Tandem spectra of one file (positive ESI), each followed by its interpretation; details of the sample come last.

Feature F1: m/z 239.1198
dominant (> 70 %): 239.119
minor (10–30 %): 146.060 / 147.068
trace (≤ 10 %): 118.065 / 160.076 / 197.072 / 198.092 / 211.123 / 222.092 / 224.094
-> Neutral losses: C3H6 to 197.072. Small ions: 118.065 C8H8N+. tR 501 s.

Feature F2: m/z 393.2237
dominant (> 70 %): 114.091 [C6H12NO+] / 218.118 / 273.181 [C13H25N2O4+]
major (30–70 %): 86.097 [C5H12N+] / 128.107 [C7H14NO+] / 246.113 [C14H16NO3+]
minor (10–30 %): 120.081 [C8H10N+] / 227.175 [C12H23N2O2+] / 231.170 [C11H23N2O3+] / 309.181 [C16H25N2O4+ (loss of CH8O4)]
-> Best ion formula, uncertain: C17H33N2O8+. Confidence 0.74. tR 133 s.

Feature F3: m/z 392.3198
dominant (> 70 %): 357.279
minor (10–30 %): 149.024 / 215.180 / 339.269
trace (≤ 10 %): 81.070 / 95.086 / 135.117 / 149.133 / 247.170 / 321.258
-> Small ions: 149.133 C11H17+, 135.117 C10H15+, 95.086 C7H11+, 81.070 C6H9+. tR 327 s.

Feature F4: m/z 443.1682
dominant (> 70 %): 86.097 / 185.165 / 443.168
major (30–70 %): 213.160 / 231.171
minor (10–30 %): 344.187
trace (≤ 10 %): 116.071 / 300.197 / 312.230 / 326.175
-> Small ions: 116.071 C5H10NO2+, 86.097 C5H12N+. tR 144 s.

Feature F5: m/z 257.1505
dominant (> 70 %): 98.060 [C5H8NO+]
major (30–70 %): 126.055 [C6H8NO2+] / 211.144 [C11H19N2O2+ (loss of CH2O2)]
minor (10–30 %): 154.123 [C9H16NO+] / 182.118 [C10H16NO2+ (loss of C2H5NO2)]
-> Likely formula C12H20N2O4 ([M+H]+, ion C12H21N2O4+). Class: Carboxylic acids and derivatives. Confidence 0.90. tR 134 s.
Ranked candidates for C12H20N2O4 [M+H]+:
CCC(C)C(NC(=O)CN1CCCC1=O)C(=O)O (16%)
CCC(C)C(NC(=O)C1CCCN1C=O)C(=O)O (in silico) (12%)
none of these (72%)

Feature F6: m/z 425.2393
dominant (> 70 %): 213.124 [C10H17N2O3+]
minor (10–30 %): 86.097 [C5H12N+] / 116.071 [C5H10NO2+]
trace (≤ 10 %): 425.237 [C20H33N4O6+ (precursor)]
-> Best ion formula, uncertain: C20H33N4O6+. Class: Polypeptides. Confidence 0.80. tR 128 s.

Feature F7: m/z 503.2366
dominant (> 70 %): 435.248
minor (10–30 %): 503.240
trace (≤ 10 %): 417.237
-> Ranked ion formulas (unconfirmed): C24H36N2NaO8+, score 0.11. tR 334 s.

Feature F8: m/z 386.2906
dominant (> 70 %): 386.291 [C21H40NO5+ (precursor)]
major (30–70 %): 95.086 [C7H11+] / 109.101 [C8H13+]
minor (10–30 %): 81.070 [C6H9+] / 83.086 [C6H11+] / 85.029 [C4H5O2+] / 165.164 [C12H21+] / 183.175 [C12H23O+]
trace (≤ 10 %): 97.101 [C7H13+] / 123.117 [C9H15+]
-> Likely formula C21H39NO5 ([M+H]+, ion C21H40NO5+). Confidence 0.84. tR 256 s.

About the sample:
Source: Mus musculus
Mass spectrometer: Q Exactive
This injection: material: feces
Study: IHCair BSH mouse fecal QE
